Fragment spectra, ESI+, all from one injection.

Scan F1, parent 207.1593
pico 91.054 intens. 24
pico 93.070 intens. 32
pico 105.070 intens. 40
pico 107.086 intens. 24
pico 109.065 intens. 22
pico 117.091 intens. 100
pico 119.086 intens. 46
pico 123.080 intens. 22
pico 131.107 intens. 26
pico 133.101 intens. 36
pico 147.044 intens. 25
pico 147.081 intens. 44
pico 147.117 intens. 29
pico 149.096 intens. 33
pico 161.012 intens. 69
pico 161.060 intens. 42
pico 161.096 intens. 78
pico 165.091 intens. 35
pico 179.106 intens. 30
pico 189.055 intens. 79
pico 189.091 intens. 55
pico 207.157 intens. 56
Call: The ion is C10H23O4+. This scan alone may not settle the call. Observed at 263 s.

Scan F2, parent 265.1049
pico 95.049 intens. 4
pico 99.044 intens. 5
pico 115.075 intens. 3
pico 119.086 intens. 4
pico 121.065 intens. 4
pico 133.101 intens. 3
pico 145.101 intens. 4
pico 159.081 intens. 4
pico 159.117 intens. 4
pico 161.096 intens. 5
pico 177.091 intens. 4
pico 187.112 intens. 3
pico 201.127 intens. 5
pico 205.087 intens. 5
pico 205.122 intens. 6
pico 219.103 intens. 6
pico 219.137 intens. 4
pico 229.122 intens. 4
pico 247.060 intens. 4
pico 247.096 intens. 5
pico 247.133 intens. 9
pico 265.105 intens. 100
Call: The ion is C12H18NaO5+. This ion alone may not settle the call. Confidence 0.98. Observed at 266 s.
Assigned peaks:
- 95.049 C6H7O+
- 99.044 C5H7O2+
- 115.075 C6H11O2+
- 119.086 C9H11+
- 121.065 C8H9O+
- 145.101 C11H13+
- 159.081 C11H11O+
- 161.096 C11H13O+
- 177.091 C11H13O2+ (CH5NaO3 lost)
- 205.087 C12H13O3+ (H5NaO2 lost)
- 265.105 C12H18NaO5+ (precursor)

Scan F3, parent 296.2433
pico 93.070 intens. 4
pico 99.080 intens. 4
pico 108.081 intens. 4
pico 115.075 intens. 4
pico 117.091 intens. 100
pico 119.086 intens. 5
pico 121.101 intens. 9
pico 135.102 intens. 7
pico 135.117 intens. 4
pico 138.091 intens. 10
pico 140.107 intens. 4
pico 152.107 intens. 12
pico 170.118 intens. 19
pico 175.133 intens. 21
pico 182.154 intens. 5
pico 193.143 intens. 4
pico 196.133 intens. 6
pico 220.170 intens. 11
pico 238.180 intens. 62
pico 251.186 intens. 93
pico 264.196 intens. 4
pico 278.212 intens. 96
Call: C14H34NO5+; most likely C14H30O5 as [M+NH4]+. No structure assigned. This scan alone may not settle the call. Confidence 0.90. Observed at 274 s.
Assigned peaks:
- 93.070 C7H9+
- 99.080 C6H11O+
- 117.091 C6H13O2+
- 119.086 C9H11+
- 135.102 C6H15O3+
- 135.117 C10H15+
- 152.107 C9H14NO+
- 182.154 C11H20NO+
- 251.186 C12H27O5+ (C2H7N lost)

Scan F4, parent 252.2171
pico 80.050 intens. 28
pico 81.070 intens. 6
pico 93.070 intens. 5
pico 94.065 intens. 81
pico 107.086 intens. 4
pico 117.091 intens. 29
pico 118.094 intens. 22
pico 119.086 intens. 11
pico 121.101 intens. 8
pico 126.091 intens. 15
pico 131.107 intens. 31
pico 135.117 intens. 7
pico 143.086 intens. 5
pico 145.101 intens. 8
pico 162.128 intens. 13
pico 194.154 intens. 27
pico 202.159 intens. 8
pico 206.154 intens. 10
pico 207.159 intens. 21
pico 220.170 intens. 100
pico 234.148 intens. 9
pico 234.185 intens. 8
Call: Ion formula probably C12H30NO4+. This scan alone may not settle the call. Confidence 0.87. Observed at 275 s.
Assigned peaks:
- 81.070 C6H9+
- 93.070 C7H9+
- 107.086 C8H11+
- 117.091 C6H13O2+
- 119.086 C9H11+
- 131.107 C7H15O2+
- 135.117 C10H15+
- 207.159 C10H23O4+ (C2H7N lost)

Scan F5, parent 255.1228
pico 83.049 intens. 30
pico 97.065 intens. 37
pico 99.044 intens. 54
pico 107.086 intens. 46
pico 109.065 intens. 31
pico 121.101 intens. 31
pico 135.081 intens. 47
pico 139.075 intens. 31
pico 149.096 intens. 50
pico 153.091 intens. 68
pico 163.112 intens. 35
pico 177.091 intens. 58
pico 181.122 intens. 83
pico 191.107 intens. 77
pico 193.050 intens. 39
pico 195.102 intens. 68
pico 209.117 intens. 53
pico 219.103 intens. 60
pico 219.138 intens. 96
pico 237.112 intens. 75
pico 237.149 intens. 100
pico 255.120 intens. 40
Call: The ion is C13H19O5+. Confidence 0.98. Observed at 280 s.
Assigned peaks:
- 83.049 C5H7O+
- 97.065 C6H9O+
- 99.044 C5H7O2+
- 107.086 C8H11+
- 109.065 C7H9O+
- 135.081 C9H11O+
- 139.075 C8H11O2+
- 149.096 C10H13O+
- 153.091 C9H13O2+
- 163.112 C11H15O+ (C2H4O4 lost)
- 177.091 C11H13O2+ (C2H6O3 lost)
- 181.122 C11H17O2+ (C2H2O3 lost)
- 191.107 C12H15O2+ (CH2O2 + H2O lost)
- 193.050 C10H9O4+ (C3H10O lost)
- 195.102 C11H15O3+ (C2H4O2 lost)
- 209.117 C12H17O3+ (CH2O2 lost)
- 219.103 C13H15O3+ (2 H2O lost)
- 237.112 C13H17O4+ (H2O lost)
- 255.120 C13H19O5+ (precursor)

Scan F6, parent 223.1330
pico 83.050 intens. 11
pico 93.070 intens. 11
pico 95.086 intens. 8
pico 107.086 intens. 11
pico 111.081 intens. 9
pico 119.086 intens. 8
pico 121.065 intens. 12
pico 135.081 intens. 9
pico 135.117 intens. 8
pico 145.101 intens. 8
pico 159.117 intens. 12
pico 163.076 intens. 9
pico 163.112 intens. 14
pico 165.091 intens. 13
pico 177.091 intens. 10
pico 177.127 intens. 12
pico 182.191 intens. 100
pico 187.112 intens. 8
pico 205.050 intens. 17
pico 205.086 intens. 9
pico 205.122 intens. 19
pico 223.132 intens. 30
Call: The ion is C13H19O3+. Observed at 284 s.

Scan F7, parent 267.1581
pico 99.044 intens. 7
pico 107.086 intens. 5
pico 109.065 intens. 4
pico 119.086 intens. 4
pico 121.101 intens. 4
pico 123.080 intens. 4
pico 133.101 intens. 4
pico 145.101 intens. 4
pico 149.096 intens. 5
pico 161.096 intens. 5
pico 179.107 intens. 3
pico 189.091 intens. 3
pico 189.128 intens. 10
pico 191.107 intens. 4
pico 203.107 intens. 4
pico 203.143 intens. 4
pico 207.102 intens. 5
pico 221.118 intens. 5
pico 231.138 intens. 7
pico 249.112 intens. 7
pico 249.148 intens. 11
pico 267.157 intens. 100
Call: Losses from the precursor: H2O to 249.148. By mass alone: 149.096 C10H13O+, 145.101 C11H13+, 119.086 C9H11+, 109.065 C7H9O+, 107.086 C8H11+, 99.044 C5H7O2+. No confident formula. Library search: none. Observed at 291 s.

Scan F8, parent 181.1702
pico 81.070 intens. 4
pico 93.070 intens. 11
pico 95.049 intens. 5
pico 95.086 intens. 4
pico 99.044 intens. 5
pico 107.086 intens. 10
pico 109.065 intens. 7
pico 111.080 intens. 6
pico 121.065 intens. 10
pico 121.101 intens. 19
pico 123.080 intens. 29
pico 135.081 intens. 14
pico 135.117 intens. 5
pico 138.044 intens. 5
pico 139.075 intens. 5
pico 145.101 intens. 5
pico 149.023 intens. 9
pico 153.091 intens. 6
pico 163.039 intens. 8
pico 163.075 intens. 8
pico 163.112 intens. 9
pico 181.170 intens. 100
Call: Ion formula probably C11H21N2+. This scan alone may not settle the call. Observed at 291 s.

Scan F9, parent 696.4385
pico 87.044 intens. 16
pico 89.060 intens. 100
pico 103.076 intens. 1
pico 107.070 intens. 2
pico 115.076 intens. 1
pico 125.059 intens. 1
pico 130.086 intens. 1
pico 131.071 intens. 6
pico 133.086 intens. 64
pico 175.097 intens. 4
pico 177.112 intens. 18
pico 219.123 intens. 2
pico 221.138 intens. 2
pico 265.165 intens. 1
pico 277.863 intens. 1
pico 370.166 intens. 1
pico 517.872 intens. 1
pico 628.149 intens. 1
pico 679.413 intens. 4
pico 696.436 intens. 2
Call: [M+NH4]+ of C30H62O16, probably HO-PEG15-OH, OCCOCCOCCOCCOCCOCCOCCOCCOCCOCCOCCOCCOCCOCCOCCO. Class: Organooxygen compounds. Confidence 0.89. Observed at 293 s.
Assigned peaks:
- 87.044 C4H7O2+
- 89.060 C4H9O2+ from *CCOCCO
- 131.071 C6H11O3+
- 177.112 C8H17O4+ from *CCOCCOCCOCCO
- 679.413 C30H63O16+ (NH3 lost)
- 696.436 C30H66NO16+ (precursor)
Chance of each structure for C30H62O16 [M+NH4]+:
- HO-PEG15-OH, OCCOCCOCCOCCOCCOCCOCCOCCOCCOCCOCCOCCOCCOCCOCCO 0.89
- not listed 0.11

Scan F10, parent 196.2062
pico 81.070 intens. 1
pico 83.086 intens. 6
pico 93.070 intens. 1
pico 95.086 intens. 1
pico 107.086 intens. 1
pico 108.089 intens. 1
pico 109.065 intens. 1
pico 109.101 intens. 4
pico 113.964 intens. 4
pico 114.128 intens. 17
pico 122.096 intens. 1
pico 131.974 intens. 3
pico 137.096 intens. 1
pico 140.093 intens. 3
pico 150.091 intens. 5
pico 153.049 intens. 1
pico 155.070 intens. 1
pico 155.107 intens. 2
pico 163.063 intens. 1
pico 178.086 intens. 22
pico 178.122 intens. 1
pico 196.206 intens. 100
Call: The ion is C13H26N+. Observed at 294 s.

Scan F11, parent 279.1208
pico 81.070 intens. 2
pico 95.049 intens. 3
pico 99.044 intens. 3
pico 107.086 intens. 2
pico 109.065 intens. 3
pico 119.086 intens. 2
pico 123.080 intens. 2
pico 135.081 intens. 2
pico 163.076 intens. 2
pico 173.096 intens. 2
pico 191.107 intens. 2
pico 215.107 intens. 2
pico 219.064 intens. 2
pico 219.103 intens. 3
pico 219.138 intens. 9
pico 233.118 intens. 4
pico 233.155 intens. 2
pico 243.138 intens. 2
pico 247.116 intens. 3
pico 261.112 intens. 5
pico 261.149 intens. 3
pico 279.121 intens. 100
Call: Ion formula probably C13H20NaO5+. This ion alone may not settle the call. Confidence 0.83. Observed at 296 s.
Assigned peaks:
- 81.070 C6H9+
- 95.049 C6H7O+
- 99.044 C5H7O2+
- 107.086 C8H11+
- 109.065 C7H9O+
- 119.086 C9H11+
- 135.081 C9H11O+
- 163.076 C10H11O2+
- 173.096 C12H13O+
- 191.107 C12H15O2+ (CH5NaO3 lost)
- 219.064 C10H12NaO4+ (C3H8O lost)
- 279.121 C13H20NaO5+ (precursor)

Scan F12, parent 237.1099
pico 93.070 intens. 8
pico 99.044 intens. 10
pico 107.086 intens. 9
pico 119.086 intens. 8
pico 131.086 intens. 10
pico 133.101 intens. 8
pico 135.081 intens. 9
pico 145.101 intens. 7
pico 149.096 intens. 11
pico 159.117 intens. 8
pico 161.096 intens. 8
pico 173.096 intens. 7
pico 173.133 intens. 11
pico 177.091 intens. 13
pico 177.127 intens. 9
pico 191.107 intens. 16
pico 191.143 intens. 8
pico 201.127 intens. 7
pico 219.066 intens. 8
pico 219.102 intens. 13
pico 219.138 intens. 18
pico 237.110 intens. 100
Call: Ion formula probably C11H18NaO4+. Confidence 0.55. Observed at 297 s.
Assigned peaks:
- 93.070 C7H9+
- 99.044 C5H7O2+
- 107.086 C8H11+
- 119.086 C9H11+
- 131.086 C10H11+
- 135.081 C9H11O+
- 145.101 C11H13+ (H5NaO4 lost)
- 149.096 C10H13O+ (CH5NaO3 lost)
- 161.096 C11H13O+ (H5NaO3 lost)
- 177.091 C11H13O2+ (H5NaO2 lost)
- 237.110 C11H18NaO4+ (precursor)

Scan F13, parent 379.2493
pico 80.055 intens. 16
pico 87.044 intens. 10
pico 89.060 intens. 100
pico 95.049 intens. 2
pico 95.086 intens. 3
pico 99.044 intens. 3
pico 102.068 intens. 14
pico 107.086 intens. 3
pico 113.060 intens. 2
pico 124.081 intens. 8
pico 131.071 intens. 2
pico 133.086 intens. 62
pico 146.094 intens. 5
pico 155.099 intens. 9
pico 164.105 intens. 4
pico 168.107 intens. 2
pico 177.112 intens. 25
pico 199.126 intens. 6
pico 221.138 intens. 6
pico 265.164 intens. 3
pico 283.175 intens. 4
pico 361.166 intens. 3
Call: Ion formula probably C22H35O5+. Confidence 0.74. Observed at 299 s.
Assigned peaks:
- 87.044 C4H7O2+

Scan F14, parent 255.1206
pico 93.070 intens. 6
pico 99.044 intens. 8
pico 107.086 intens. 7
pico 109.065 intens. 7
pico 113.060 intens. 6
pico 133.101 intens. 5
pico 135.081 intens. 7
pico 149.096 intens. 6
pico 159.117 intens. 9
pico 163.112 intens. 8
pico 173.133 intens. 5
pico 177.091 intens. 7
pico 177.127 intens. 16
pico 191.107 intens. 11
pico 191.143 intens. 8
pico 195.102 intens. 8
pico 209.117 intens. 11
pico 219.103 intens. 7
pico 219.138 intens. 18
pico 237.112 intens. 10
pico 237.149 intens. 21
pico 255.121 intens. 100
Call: Ion formula probably C11H20NaO5+. This ion alone may not settle the call. Confidence 0.84. Observed at 311 s.
Assigned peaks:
- 93.070 C7H9+
- 99.044 C5H7O2+
- 107.086 C8H11+
- 109.065 C7H9O+
- 113.060 C6H9O2+
- 135.081 C9H11O+
- 149.096 C10H13O+
- 163.112 C11H15O+ (H5NaO4 lost)
- 177.091 C11H13O2+ (H7NaO3 lost)
- 195.102 C11H15O3+ (H5NaO2 lost)
- 255.121 C11H20NaO5+ (precursor)

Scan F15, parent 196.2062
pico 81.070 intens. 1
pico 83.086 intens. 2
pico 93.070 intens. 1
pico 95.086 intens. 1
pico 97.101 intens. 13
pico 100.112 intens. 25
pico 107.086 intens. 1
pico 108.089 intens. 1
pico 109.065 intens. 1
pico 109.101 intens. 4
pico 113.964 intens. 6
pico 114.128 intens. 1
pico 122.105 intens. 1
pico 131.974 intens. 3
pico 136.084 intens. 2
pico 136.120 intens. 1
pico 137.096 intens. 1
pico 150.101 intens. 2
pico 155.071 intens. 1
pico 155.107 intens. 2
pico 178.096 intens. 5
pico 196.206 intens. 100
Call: C13H26N+; most likely C13H25N as [M+H]+. No structure assigned. Class: Organonitrogen compounds. Confidence 0.86. Observed at 315 s.
Assigned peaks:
- 83.086 C6H11+
- 95.086 C7H11+
- 97.101 C7H13+ (C6H13N lost)
- 100.112 C6H14N+ (C7H12 lost)
- 109.101 C8H13+ (C5H13N lost)
- 114.128 C7H16N+ (C6H10 lost)
- 196.206 C13H26N+ (precursor)

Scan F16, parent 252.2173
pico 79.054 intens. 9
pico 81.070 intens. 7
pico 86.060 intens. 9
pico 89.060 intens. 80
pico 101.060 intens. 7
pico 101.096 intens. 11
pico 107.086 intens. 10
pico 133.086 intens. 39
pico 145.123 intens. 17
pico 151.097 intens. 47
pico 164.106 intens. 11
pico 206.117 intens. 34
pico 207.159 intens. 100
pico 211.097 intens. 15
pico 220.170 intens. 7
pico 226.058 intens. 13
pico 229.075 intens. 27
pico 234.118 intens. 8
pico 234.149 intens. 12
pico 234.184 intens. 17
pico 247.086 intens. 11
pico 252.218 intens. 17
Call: C12H30NO4+; most likely C12H26O4 as [M+NH4]+. No structure assigned. This scan alone may not settle the call. Confidence 0.74. Observed at 316 s.
Assigned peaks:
- 79.054 C6H7+
- 81.070 C6H9+
- 89.060 C4H9O2+
- 101.060 C5H9O2+
- 101.096 C6H13O+
- 107.086 C8H11+
- 151.097 C6H15O4+
- 207.159 C10H23O4+ (C2H7N lost)
- 252.218 C12H30NO4+ (precursor)

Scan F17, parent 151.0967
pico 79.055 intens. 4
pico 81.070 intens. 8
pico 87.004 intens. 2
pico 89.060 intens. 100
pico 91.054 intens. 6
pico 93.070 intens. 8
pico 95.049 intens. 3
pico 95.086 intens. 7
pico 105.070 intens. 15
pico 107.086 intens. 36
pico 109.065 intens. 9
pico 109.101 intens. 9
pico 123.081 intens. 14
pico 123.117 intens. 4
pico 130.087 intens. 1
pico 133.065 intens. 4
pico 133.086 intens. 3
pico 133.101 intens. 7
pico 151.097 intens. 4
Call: [M+H]+ of C6H14O4, probably Triethylene glycol, OCCOCCOCCO. Class: Organooxygen compounds. Confidence 0.79. Observed at 316 s.
Assigned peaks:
- 89.060 C4H9O2+ from *CCOCCO
- 151.097 C6H15O4+ (precursor)
Chance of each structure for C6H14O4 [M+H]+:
- Triethylene glycol, OCCOCCOCCO 0.79
- not listed 0.21

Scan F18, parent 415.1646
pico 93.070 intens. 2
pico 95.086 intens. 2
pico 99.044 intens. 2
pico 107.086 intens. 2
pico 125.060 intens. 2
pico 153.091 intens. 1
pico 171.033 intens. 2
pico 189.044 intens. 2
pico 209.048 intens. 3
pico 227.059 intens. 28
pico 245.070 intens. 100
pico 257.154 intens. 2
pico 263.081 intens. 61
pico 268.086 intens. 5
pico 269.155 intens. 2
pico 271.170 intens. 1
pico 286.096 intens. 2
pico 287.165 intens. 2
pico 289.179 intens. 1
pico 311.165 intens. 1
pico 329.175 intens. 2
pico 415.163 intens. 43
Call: No confident formula. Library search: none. Observed at 321 s.

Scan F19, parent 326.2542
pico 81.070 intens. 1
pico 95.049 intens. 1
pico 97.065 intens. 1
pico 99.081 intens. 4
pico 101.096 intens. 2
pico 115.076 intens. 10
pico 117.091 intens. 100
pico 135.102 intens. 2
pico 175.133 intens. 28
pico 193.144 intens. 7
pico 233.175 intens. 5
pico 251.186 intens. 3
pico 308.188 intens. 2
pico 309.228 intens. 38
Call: Tentatively PPG (5), CC(O)COC(C)COC(C)COC(C)COC(C)CO or a related isomer (C15H32O6, [M+NH4]+). Class: Organooxygen compounds. Confidence 0.57. Observed at 323 s.
Assigned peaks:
- 99.081 C6H11O+
- 115.076 C6H11O2+
- 117.091 C6H13O2+
- 175.133 C9H19O3+
- 193.144 C9H21O4+
- 233.175 C12H25O4+ (C3H11NO2 lost)
- 309.228 C15H33O6+ (NH3 lost)
Chance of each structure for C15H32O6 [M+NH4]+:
- PPG (5), CC(O)COC(C)COC(C)COC(C)COC(C)CO 0.33
- OCCCOCCCOCCCOCCCOCCCO 0.22
- CC(O)COCC(C)OCC(C)OCC(C)OCC(C)O (in silico) 0.06
- CC(O)COC(C)COCC(C)OCC(C)OCC(C)O 0.04
- CC(O)COCC(C)OC(C)COCC(C)OC(C)CO 0.03
- not listed 0.32

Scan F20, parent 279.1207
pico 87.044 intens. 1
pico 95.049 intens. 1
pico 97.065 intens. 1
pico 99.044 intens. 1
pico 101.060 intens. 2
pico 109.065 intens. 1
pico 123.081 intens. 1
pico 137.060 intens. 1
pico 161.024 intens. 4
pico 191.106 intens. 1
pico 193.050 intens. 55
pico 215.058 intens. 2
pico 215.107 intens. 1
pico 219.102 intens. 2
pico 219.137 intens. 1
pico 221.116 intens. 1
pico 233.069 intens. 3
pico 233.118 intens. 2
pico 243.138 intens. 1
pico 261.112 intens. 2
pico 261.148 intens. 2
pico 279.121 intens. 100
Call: The ion is C13H20NaO5+. This ion alone may not settle the call. Observed at 328 s.

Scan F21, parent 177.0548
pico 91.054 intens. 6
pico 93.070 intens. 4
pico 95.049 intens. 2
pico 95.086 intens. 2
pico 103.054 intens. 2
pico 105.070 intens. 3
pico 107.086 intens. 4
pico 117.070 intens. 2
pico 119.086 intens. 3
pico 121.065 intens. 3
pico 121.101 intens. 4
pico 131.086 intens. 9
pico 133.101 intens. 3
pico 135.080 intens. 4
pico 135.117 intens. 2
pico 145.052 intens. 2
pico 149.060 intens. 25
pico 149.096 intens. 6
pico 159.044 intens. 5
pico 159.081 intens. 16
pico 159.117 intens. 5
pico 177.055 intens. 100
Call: The ion is C10H9O3+. This scan alone may not settle the call. Observed at 337 s.

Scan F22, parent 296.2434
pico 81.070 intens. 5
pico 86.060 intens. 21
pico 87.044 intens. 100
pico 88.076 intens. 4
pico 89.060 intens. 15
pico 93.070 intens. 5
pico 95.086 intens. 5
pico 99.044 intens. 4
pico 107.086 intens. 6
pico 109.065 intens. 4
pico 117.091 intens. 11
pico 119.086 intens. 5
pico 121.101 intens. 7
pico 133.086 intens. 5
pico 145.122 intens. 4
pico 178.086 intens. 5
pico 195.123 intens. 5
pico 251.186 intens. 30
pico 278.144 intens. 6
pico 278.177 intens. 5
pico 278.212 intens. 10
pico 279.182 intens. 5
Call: Ion formula probably C14H34NO5+. This scan alone may not settle the call. Confidence 0.87. Observed at 339 s.
Assigned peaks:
- 81.070 C6H9+
- 87.044 C4H7O2+
- 89.060 C4H9O2+
- 93.070 C7H9+
- 95.086 C7H11+
- 99.044 C5H7O2+
- 107.086 C8H11+
- 117.091 C6H13O2+
- 119.086 C9H11+
- 145.122 C8H17O2+
- 195.123 C8H19O5+
- 251.186 C12H27O5+ (C2H7N lost)

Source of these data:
Source given for the study: environmental samples
Mass spectrometer: Q Exactive
Material: aerosol filter extract
Study: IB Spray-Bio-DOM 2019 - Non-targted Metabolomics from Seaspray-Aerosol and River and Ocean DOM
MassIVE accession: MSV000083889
